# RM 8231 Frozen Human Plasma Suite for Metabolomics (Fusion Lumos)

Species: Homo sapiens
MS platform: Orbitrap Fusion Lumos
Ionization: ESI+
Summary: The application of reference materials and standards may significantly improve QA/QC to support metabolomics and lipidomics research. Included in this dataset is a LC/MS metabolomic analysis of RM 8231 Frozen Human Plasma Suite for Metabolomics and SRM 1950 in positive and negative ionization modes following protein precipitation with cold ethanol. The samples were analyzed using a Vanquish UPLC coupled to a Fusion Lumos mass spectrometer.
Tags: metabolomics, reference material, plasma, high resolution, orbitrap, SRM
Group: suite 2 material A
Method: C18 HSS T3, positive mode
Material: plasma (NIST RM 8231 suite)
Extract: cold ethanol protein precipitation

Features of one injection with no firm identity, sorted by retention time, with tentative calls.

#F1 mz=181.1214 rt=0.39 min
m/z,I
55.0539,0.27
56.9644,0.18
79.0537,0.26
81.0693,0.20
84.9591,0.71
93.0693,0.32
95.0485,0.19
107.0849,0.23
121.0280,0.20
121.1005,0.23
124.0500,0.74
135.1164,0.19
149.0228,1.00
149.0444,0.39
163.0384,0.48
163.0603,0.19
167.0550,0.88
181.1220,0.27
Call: Ion formula probably C11H17O2+. This spectrum alone may not be enough to confirm it.

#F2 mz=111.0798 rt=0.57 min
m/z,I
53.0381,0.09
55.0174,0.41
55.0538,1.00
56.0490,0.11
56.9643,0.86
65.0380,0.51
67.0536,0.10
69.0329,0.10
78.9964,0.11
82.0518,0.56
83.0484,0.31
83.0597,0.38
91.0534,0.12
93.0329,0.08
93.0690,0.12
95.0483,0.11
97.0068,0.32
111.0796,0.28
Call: C7H11O+; most likely C7H10O as [M+H]+. No structure assigned. Estimated probability 0.84.
Assigned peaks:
53.0381 C4H5+ (loss of C3H6O)
55.0174 C3H3O+ (loss of C4H8)
55.0538 C4H7+ (loss of C3H4O)
65.0380 C5H5+ (loss of C2H6O)
67.0536 C5H7+ (loss of C2H4O)
69.0329 C4H5O+ (loss of C3H6)
83.0484 C5H7O+ (loss of C2H4)
93.0690 C7H9+ (loss of H2O)
95.0483 C6H7O+ (loss of CH4)
111.0796 C7H11O+ precursor

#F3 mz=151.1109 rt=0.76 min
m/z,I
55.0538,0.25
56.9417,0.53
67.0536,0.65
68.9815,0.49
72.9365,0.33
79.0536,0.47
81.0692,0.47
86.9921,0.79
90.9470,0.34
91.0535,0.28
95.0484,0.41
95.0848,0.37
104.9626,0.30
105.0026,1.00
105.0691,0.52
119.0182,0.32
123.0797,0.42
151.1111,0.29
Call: Ion formula C10H15O+; adduct and structure open. Estimated probability 0.99.
Assigned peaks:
55.0538 C4H7+ (loss of C6H8O)
67.0536 C5H7+ (loss of C5H8O)
79.0536 C6H7+ (loss of C4H8O)
81.0692 C6H9+ (loss of C4H6O)
91.0535 C7H7+ (loss of C3H8O)
95.0484 C6H7O+ (loss of C4H8)
95.0848 C7H11+ (loss of C3H4O)
105.0691 C8H9+ (loss of C2H6O)
123.0797 C8H11O+ (loss of C2H4)
151.1111 C10H15O+ precursor

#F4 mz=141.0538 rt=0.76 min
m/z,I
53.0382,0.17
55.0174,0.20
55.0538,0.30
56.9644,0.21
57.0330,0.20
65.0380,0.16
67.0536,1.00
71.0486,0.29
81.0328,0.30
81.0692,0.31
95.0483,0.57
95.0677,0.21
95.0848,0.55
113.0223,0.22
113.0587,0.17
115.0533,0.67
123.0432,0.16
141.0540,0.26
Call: Ion formula probably C7H9O3+. Estimated probability 0.81.
Assigned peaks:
53.0382 C4H5+ (loss of C3H4O3)
55.0174 C3H3O+ (loss of C4H6O2)
55.0538 C4H7+ (loss of C3H2O3)
57.0330 C3H5O+ (loss of C4H4O2)
65.0380 C5H5+ (loss of C2H4O3)
67.0536 C5H7+ (loss of C2H2O3)
71.0486 C4H7O+ (loss of C3H2O2)
81.0328 C5H5O+ (loss of C2H4O2)
95.0483 C6H7O+ (loss of CH2O2)
113.0223 C5H5O3+ (loss of C2H4)
113.0587 C6H9O2+ (loss of CO)
123.0432 C7H7O2+ (loss of H2O)
141.0540 C7H9O3+ precursor

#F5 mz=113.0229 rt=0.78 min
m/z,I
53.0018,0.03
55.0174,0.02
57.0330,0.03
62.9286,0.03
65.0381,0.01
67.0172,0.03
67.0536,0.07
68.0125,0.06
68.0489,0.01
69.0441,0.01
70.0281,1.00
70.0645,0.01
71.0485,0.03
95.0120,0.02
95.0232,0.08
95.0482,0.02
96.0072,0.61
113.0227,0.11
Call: Ion formula probably C5H5O3+. Some main peaks are unassigned, so the spectrum may be mixed.

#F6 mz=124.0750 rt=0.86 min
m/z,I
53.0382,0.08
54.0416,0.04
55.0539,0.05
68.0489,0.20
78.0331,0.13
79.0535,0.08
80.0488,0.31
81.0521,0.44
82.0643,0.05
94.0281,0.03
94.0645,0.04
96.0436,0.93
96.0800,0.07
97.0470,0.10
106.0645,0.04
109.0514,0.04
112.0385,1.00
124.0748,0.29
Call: C7H10NO+; most likely C7H9NO as [M+H]+. No structure assigned. Estimated probability 0.72.
Assigned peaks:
53.0382 C4H5+ (loss of C3H5NO)
55.0539 C4H7+ (loss of C3H3NO)
68.0489 C4H6N+ (loss of C3H4O)
78.0331 C5H4N+ (loss of C2H6O)
79.0535 C6H7+ (loss of CH3NO)
80.0488 C5H6N+ (loss of C2H4O)
82.0643 C5H8N+ (loss of C2H2O)
94.0645 C6H8N+ (loss of CH2O)
96.0436 C5H6NO+ (loss of C2H4)
96.0800 C6H10N+ (loss of CO)
124.0748 C7H10NO+ precursor

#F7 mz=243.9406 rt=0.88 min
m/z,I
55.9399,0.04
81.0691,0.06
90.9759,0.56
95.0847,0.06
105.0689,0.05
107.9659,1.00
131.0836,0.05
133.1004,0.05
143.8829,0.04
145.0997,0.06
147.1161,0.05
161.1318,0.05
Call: Likely inorganic or metal-containing ion. Estimated probability 0.80.

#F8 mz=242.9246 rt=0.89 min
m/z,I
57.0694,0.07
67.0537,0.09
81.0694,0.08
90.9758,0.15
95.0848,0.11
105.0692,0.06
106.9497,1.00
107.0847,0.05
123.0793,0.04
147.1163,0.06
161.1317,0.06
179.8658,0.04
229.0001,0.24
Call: Reads as salt cluster ion (C3H3O6Na3K+). Estimated probability 0.97.

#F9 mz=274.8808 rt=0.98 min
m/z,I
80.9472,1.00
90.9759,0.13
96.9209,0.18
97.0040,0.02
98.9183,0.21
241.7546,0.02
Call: Likely inorganic or metal-containing ion. Estimated probability 0.80.

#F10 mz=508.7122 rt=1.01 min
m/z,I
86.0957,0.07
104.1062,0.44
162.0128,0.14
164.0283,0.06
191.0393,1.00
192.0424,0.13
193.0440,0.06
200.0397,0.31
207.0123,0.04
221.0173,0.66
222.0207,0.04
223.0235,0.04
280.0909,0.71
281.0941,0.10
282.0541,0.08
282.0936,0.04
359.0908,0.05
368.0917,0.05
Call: By mass alone: 104.1062 C5H14NO+, 86.0957 C5H12N+.

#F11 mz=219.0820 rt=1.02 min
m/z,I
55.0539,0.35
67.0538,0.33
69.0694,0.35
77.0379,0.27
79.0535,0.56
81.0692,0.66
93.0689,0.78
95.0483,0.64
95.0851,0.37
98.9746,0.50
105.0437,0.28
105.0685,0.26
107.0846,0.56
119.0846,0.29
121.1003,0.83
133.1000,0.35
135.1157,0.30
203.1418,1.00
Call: By mass alone: 133.1000 C10H13+, 121.1003 C9H13+, 119.0846 C9H11+, 107.0846 C8H11+, 95.0851 C7H11+, 95.0483 C6H7O+, 93.0689 C7H9+, 81.0692 C6H9+, 79.0535 C6H7+, 77.0379 C6H5+, 69.0694 C5H9+, 67.0538 C5H7+, 55.0539 C4H7+.

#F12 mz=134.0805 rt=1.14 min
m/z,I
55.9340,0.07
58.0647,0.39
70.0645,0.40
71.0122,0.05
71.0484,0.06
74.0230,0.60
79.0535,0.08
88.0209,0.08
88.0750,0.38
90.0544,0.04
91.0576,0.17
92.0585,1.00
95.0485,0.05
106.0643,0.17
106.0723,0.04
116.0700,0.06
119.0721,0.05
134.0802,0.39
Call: C5H12NO3+; most likely C5H11NO3 as [M+H]+. No structure assigned. Estimated probability 0.98.
Candidates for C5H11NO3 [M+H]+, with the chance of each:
2-amino-4-hydroxypentanoic acid, CC(O)CC(N)C(=O)O: 0.21
2-Amino-4-hydroxy-3-methylbutanoic acid, CC(CO)C(N)C(=O)O: 0.05
CCC(O)C(N)C(=O)O: 0.04
something else: 0.70
Assigned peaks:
58.0647 C3H8N+ (loss of C2H4O3)
70.0645 C4H8N+ (loss of CH2O2 + H2O)
71.0122 C3H3O2+ (loss of C2H9NO)
71.0484 C4H7O+ (loss of CH5NO2)
74.0230 C2H4NO2+ (loss of C3H8O)
88.0750 C4H10NO+ (loss of CH2O2)
90.0544 C3H8NO2+ (loss of C2H4O)
116.0700 C5H10NO2+ (loss of H2O)
134.0802 C5H12NO3+ precursor

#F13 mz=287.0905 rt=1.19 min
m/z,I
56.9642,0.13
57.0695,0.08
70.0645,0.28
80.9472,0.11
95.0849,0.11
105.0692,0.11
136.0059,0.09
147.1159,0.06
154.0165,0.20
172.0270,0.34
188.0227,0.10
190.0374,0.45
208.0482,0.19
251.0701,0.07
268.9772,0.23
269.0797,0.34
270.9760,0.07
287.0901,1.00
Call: Mass differences fit H2O to 269.0797. By mass alone: 105.0692 C8H9+, 70.0645 C4H8N+, 57.0695 C4H9+.

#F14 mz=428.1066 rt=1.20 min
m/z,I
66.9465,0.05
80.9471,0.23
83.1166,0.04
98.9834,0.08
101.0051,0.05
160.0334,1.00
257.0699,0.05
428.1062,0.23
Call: Formula candidates: C23H23ClNO3S+ (score 0.23, explains 65%).

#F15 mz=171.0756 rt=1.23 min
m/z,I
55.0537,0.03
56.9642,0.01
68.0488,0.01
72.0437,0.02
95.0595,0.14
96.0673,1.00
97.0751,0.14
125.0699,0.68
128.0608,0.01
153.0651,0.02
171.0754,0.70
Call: [M+H]+ of C7H10N2O3; best candidate, uncertain: 1-methyl-5-imidazolelactic acid, Cn1cncc1CC(O)C(=O)O. Likely class: Azoles. Estimated probability 0.64.
Candidates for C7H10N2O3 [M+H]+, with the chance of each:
1-methyl-5-imidazolelactic acid, Cn1cncc1CC(O)C(=O)O: 0.64
2-hydroxy-3-(1-methylimidazol-4-yl)propanoic acid, Cn1cnc(CC(O)C(=O)O)c1: 0.07
something else: 0.29
Assigned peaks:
95.0595 C5H7N2+ (loss of C2H4O3)
97.0751 C5H9N2+ (loss of C2H2O3)
125.0699 C6H9N2O+ (loss of CH2O2)
171.0754 C7H11N2O3+ precursor

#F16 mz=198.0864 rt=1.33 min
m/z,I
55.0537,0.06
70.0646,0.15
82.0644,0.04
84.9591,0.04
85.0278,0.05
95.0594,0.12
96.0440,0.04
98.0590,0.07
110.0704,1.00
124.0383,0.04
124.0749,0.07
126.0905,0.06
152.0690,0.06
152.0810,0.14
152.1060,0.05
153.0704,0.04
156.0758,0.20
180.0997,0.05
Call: [M+H]+ of C8H11N3O3, probably N-Acetylhistidine, CC(=O)NC(Cc1cnc[nH]1)C(=O)O. Likely class: Carboxylic acids and derivatives. Estimated probability 0.77.
Candidates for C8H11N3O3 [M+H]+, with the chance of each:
N-Acetylhistidine, CC(=O)NC(Cc1cnc[nH]1)C(=O)O: 0.77
something else: 0.23
Assigned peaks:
55.0537 C4H7+ (loss of C4H5N3O3)
70.0646 C4H8N+ (loss of C4H4N2O3)
85.0278 C4H5O2+ (loss of C4H7N3O)
95.0594 C5H7N2+ (loss of C3H5NO3)
98.0590 C5H8NO+ (loss of C3H4N2O2)
110.0704 C5H8N3+ histidine immonium
124.0749 C7H10NO+ (loss of CH2N2O2)
126.0905 C7H12NO+ (loss of CN2O2)
152.0810 C7H10N3O+ (loss of CH2O2)
156.0758 C6H10N3O2+ (loss of C2H2O)

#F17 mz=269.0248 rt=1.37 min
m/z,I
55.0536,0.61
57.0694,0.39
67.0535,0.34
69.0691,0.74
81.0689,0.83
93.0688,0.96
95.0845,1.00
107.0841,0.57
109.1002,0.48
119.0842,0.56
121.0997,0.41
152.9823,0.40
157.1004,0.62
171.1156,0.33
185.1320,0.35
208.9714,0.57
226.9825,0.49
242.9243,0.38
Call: By mass alone: 67.0535 C5H7+, 57.0694 C4H9+, 55.0536 C4H7+.

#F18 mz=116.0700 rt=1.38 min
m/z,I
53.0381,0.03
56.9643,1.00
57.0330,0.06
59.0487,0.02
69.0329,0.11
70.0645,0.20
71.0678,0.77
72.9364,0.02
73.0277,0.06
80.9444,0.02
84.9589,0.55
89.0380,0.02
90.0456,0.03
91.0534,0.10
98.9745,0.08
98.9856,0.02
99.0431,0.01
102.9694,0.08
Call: Ion formula C5H10NO2+; adduct and structure open. This scan alone may not settle the call. Some main peaks are unassigned, so the spectrum may be mixed.

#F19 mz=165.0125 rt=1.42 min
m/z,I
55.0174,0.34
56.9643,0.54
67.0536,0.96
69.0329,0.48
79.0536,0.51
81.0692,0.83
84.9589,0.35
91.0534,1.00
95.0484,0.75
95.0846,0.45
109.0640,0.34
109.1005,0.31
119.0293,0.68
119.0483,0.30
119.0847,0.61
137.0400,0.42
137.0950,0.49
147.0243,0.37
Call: Unknown.

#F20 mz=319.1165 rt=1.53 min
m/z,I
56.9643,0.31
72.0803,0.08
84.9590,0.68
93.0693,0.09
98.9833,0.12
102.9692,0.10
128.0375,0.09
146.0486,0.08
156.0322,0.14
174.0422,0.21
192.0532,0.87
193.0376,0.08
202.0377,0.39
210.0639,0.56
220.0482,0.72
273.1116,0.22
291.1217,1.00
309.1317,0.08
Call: Reads as calcium adduct ion (CaC11H23N2O6+). Estimated probability 0.53.

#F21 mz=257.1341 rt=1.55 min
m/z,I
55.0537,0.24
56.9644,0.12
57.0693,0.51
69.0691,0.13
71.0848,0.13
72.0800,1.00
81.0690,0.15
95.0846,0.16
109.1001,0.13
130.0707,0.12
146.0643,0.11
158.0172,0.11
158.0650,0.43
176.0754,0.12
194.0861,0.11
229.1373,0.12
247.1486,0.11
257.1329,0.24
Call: By mass alone: 95.0846 C7H11+, 81.0690 C6H9+, 71.0848 C5H11+, 69.0691 C5H9+, 57.0693 C4H9+, 55.0537 C4H7+.

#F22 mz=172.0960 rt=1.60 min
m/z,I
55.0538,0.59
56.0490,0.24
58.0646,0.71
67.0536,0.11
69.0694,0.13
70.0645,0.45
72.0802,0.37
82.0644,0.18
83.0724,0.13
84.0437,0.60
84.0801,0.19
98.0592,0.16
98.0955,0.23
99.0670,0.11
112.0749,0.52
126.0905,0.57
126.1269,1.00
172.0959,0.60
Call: Ion formula C8H14NO3+; adduct and structure open. Estimated probability 0.98.
Assigned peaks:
55.0538 C4H7+ (loss of C4H7NO3)
56.0490 C3H6N+ (loss of C5H8O3)
58.0646 C3H8N+ (loss of C5H6O3)
67.0536 C5H7+ (loss of C3H7NO3)
69.0694 C5H9+ (loss of C3H5NO3)
70.0645 C4H8N+ (loss of C4H6O3)
72.0802 C4H10N+ (loss of C4H4O3)
82.0644 C5H8N+ (loss of C3H6O3)
84.0437 C4H6NO+ (loss of C4H8O2)
84.0801 C5H10N+ (loss of C3H4O3)
98.0592 C5H8NO+ (loss of C3H6O2)
98.0955 C6H12N+ (loss of C2H2O3)
112.0749 C6H10NO+ (loss of C2H4O2)
126.0905 C7H12NO+ (loss of CH2O2)
172.0959 C8H14NO3+ precursor

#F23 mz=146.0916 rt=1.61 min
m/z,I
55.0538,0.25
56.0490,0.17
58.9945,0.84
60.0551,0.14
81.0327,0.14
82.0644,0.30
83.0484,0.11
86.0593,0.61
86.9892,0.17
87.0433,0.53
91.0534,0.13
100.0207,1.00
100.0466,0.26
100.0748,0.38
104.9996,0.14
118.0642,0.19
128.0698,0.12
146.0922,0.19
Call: C5H12N3O2+; most likely C5H11N3O2 as [M+H]+. No structure assigned.

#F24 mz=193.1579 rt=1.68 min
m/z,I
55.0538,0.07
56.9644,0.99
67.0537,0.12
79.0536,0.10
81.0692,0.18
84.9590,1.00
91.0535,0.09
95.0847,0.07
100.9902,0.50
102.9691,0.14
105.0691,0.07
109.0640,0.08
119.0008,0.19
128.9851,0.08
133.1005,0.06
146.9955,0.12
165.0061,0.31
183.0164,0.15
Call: Ion formula probably C13H21O+. Another ion of the same compound would help confirm this. Some main peaks are unassigned, so the spectrum may be mixed.

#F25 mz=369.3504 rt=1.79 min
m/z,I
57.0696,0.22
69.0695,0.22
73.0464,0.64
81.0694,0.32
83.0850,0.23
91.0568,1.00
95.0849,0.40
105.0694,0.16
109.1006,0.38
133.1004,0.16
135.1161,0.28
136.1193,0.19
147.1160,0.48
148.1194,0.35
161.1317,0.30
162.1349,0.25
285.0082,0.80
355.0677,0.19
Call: Ion formula C27H45+; adduct and structure open. Likely class: Steroids and steroid derivatives. This scan alone may not settle the call. Estimated probability 0.98.
Candidates, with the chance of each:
Cholestan-3-One, CC(C)CCCC(C)C1CCC2C3CCC4CC(=O)CCC4(C)C3CCC12C as [M+H-H2O]+: 0.16
5-beta-cholestan-3-beta,6-beta-diol, CC(C)CCCC(C)C1CCC2C3CC(O)C4CC(O)CCC4(C)C3CCC12C as [M+H-2H2O]+: 0.06
5beta-cholestane-3alpha,7alpha-diol, CC(C)CCCC(C)C1CCC2C3C(O)CC4CC(O)CCC4(C)C3CCC12C as [M+H-2H2O]+: 0.06
5alpha-Hydroxycholesterol, CC(C)CCCC(C)C1CCC2C3CCC4(O)CC(O)CCC4(C)C3CCC12C as [M+H-2H2O]+: 0.05
CC(C)CCCC(C)C1CCC2C3CCC4CC(O)CC(O)C4(C)C3CCC12C as [M+H-2H2O]+: 0.05
something else: 0.62
Assigned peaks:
57.0696 C4H9+
69.0695 C5H9+
81.0694 C6H9+
83.0850 C6H11+
95.0849 C7H11+
105.0694 C8H9+
109.1006 C8H13+
133.1004 C10H13+
135.1161 C10H15+
147.1160 C11H15+
161.1317 C12H17+
